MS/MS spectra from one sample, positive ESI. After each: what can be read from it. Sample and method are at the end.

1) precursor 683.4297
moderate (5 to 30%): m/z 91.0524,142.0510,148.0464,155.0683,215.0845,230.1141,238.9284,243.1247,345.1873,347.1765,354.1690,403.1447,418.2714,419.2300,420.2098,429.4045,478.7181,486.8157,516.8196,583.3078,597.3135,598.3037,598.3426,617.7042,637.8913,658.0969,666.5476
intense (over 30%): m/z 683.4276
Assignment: Tentative composition C35H64NaO11+. This ion alone may not settle the call. Observed at 387 s.

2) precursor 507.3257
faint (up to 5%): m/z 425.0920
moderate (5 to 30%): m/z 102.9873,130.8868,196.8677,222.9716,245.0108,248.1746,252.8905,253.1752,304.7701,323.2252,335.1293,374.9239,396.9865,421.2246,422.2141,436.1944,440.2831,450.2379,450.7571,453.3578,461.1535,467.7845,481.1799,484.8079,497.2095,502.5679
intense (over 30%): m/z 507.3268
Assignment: Tentative composition C27H48NaO7+. This ion alone may not settle the call. Observed at 387 s.

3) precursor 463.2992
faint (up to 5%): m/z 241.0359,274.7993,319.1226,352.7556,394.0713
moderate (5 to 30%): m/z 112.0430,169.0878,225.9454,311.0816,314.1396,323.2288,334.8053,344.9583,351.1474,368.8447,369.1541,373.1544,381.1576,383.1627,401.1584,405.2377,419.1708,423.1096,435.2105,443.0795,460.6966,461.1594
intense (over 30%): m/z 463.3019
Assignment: Tentative composition C25H44NaO6+. This ion alone may not settle the call. Observed at 388 s.

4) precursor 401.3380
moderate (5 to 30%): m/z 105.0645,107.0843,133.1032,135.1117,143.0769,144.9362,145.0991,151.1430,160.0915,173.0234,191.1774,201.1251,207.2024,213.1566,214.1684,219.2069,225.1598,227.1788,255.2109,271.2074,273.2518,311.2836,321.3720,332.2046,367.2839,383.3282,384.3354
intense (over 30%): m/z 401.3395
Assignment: Tentative composition C27H45O2+. Observed at 491 s.

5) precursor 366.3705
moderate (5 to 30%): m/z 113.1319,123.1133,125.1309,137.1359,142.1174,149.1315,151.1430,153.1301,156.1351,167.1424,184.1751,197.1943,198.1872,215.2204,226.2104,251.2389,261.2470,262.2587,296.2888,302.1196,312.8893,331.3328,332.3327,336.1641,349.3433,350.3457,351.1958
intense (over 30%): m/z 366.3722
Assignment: Tentative composition C24H48NO+. A better scan would help confirm this. Observed at 545 s.

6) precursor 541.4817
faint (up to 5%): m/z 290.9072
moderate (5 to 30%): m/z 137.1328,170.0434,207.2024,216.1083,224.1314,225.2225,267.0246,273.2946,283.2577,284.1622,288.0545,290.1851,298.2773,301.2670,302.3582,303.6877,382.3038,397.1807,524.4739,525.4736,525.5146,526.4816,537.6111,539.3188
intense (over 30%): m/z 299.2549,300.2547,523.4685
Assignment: Ion formula C33H65O5+; adduct and structure open. Class: Glycerolipids. Observed at 550 s.
Peak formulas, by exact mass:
m/z 523.4685 C33H63O4+ (loss of H2O)
m/z 299.2549 C18H35O3+
m/z 225.2225 C15H29O+
m/z 137.1328 C10H17+

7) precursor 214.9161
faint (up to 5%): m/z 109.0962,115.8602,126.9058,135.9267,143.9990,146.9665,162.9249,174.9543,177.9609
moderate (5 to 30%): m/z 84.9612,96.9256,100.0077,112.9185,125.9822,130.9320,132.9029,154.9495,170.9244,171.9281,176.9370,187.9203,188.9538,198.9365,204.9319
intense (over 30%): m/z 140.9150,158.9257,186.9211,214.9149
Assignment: Reads as inorganic or metal-containing ion. Observed at 598 s.

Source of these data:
Species: Cutibacterium acnes
Instrument: maXis
Medium: LB
Data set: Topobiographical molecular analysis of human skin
